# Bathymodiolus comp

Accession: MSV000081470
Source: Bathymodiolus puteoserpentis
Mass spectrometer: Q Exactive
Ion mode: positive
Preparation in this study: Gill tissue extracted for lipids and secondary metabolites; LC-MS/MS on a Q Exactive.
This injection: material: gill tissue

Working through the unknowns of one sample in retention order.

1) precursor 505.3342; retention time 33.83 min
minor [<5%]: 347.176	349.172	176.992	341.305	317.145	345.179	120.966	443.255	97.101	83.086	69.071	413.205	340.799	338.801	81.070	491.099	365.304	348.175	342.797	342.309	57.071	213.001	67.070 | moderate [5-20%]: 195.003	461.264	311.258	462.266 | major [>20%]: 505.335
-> Ion formula probably C24H50NaO9+. Another ion of the same compound would help confirm this.

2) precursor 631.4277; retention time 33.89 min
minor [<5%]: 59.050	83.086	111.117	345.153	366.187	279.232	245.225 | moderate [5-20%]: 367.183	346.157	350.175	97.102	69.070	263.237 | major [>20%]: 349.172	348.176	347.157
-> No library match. No formula scored well. Low-mass fragments fit 97.102 C7H13+, 69.070 C5H9+.

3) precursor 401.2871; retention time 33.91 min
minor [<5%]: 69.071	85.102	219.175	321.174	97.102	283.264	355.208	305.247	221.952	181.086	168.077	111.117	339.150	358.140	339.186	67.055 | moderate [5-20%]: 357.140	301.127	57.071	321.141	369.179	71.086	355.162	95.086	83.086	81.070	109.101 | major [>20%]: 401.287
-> Ion formula probably C18H37N6O4+. This spectrum alone may not be enough to confirm it.

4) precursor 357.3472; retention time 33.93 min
minor [<5%]: 83.086 [C6H11+]	355.161	67.055	71.086	257.100	293.248	97.102	135.117 | moderate [5-20%]: 95.086 [C7H11+]	297.297	296.224	81.071 [C6H9+]	69.071 [C5H9+]	57.071 [C4H9+]	109.101 [C8H13+]	343.213 | major [>20%]: 296.295 [C19H38NO+]
-> Ion formula probably C21H45N2O2+. Confidence 0.65.
Possible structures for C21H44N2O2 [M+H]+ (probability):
3-(hexadecanoylamino)-N,N-dimethylpropan-1-amine oxide, CCCCCCCCCCCCCCCC(=O)NCCC[N+](C)(C)[O-] (25%)
other (75%)

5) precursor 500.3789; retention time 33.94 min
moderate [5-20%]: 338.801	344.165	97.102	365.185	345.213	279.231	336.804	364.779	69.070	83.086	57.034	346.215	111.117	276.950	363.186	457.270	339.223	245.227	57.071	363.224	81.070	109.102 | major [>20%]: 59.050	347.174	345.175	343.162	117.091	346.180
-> [M+NH4]+ of C24H50O9, probably PPG (8), CC(O)COC(C)COC(C)COC(C)COC(C)COC(C)COC(C)COC(C)CO. Some main peaks are unassigned, so the spectrum may be mixed.

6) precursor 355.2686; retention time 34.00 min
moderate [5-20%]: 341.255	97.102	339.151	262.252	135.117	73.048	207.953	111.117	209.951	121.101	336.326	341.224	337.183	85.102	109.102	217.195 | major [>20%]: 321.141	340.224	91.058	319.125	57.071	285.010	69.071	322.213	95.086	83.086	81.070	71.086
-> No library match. No formula scored well. Low-mass fragments fit 135.117 C10H15+, 121.101 C9H13+, 111.117 C8H15+, 109.102 C8H13+, 97.102 C7H13+, 95.086 C7H11+, 85.102 C6H13+, 83.086 C6H11+, 81.070 C6H9+, 71.086 C5H11+, 69.071 C5H9+.

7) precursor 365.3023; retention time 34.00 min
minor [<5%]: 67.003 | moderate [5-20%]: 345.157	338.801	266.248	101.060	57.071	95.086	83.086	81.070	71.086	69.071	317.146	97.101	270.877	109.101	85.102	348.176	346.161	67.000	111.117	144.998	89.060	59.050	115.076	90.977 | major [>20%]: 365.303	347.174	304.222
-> Ion formula probably C21H42NaO3+.

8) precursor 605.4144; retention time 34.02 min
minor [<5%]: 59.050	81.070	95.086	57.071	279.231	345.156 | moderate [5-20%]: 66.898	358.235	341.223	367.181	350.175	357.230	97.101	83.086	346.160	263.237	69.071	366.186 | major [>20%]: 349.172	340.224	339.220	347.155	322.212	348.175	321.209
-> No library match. No formula scored well. Low-mass fragments fit 97.101 C7H13+, 83.086 C6H11+, 69.071 C5H9+.

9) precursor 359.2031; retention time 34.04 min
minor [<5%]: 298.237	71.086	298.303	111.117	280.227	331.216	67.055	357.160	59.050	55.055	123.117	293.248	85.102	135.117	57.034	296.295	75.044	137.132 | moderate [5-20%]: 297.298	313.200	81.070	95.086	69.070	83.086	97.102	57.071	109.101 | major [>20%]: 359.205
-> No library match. No formula scored well. Low-mass fragments fit 137.132 C10H17+, 135.117 C10H15+, 123.117 C9H15+, 111.117 C8H15+, 109.101 C8H13+, 97.102 C7H13+, 95.086 C7H11+, 85.102 C6H13+, 83.086 C6H11+, 81.070 C6H9+, 75.044 C3H7O2+, 71.086 C5H11+, 69.070 C5H9+, 67.055 C5H7+, 59.050 C3H7O+, 57.034 C3H5O+, 55.055 C4H7+.

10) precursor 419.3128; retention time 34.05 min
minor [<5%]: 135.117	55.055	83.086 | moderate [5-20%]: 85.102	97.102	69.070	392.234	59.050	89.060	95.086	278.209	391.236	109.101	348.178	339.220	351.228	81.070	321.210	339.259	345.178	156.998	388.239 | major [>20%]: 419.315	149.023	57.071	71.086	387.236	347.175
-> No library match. No formula scored well. Low-mass fragments fit 109.101 C8H13+, 97.102 C7H13+, 95.086 C7H11+, 89.060 C4H9O2+, 85.102 C6H13+, 83.086 C6H11+, 81.070 C6H9+, 71.086 C5H11+, 69.070 C5H9+, 59.050 C3H7O+, 55.055 C4H7+. Possible markers: 89.060 (polyethylene glycol unit).

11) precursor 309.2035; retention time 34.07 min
minor [<5%]: 57.034 [C3H5O+]	181.086	69.071 [C5H9+]	109.102 [C8H13+]	111.042 [C4H8NaO2+]	67.016 [C2H4NaO+]	83.086 [C6H11+]	67.055 [C5H7+]	57.071 [C4H9+]	97.101 [C7H13+]	121.101 [C9H13+]	96.089	107.049	71.086	123.117	135.117 | moderate [5-20%]: 117.091 [C6H13O2+]	221.151 [C12H22NaO2+]	81.070 [C6H9+]	95.086 [C7H11+]	111.117 [C8H15+]	294.836 | major [>20%]: 309.203 [precursor]	59.050 [C3H7O+]
-> Ion C16H30NaO4+, likely [M+Na]+ of C16H30O4; structure open. Confidence 0.81.
Possible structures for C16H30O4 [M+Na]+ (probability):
3-butanoyloxydodecanoic acid, CCCCCCCCCC(CC(=O)O)OC(=O)CCC (16%)
CCCCCCCCCCC(OC(=O)CCC)C(=O)O (in silico) (3%)
other (81%)

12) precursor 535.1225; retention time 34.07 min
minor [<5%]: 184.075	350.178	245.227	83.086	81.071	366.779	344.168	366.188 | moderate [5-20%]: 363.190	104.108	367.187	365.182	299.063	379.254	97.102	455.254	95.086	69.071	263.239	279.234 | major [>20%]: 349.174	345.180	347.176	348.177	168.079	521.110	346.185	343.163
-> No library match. No formula scored well. Low-mass fragments fit 104.108 C5H14NO+, 97.102 C7H13+.

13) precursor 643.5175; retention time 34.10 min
minor [<5%]: 67.055 [C5H7+]	121.101 [C9H13+]	349.172	101.060 [C5H9O2+]	245.227 [C18H29+] | moderate [5-20%]: 501.487	95.086 [C7H11+]	81.070 [C6H9+]	345.176	89.060	59.050 [C3H7O+]	57.071 [C4H9+]	365.305	83.086 [C6H11+]	256.264 [C16H34NO+]	109.101 [C8H13+] | major [>20%]: 500.483 [C34H62NO+]	262.253 [C18H32N+]	518.494 [C34H64NO2+]	301.141	361.182	280.264 [C18H34NO+]
-> Tentatively CCCCCCCCCC=CCCC=CC(O)C(COP(=O)(O)CCN)NC(=O)CCCCCCCCCCCCCCC or a related isomer (C36H71N2O5P, [M+H]+). Class: Sphingolipids. Confidence 0.52.
Possible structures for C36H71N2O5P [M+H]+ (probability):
CCCCCCCCCC=CCCC=CC(O)C(COP(=O)(O)CCN)NC(=O)CCCCCCCCCCCCCCC (37%)
other (63%)

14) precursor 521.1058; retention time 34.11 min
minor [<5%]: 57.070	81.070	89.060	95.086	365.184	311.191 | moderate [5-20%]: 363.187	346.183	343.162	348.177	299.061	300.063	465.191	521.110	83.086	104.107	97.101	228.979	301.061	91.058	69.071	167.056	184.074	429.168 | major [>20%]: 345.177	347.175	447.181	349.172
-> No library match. No formula scored well. Low-mass fragments fit 104.107 C5H14NO+, 97.101 C7H13+, 83.086 C6H11+, 69.071 C5H9+.

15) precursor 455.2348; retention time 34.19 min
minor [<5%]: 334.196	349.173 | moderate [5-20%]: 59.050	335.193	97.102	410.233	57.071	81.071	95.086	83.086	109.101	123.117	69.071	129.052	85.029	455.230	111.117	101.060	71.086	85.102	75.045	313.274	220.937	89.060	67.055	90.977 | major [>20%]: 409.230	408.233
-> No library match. No formula scored well. Losses from the precursor: CH2O2 to 409.230. Low-mass fragments fit 123.117 C9H15+, 111.117 C8H15+, 109.101 C8H13+, 101.060 C5H9O2+, 97.102 C7H13+, 95.086 C7H11+, 89.060 C4H9O2+, 85.102 C6H13+, 85.029 C4H5O2+, 83.086 C6H11+, 81.071 C6H9+, 75.045 C3H7O2+, 71.086 C5H11+, 69.071 C5H9+.
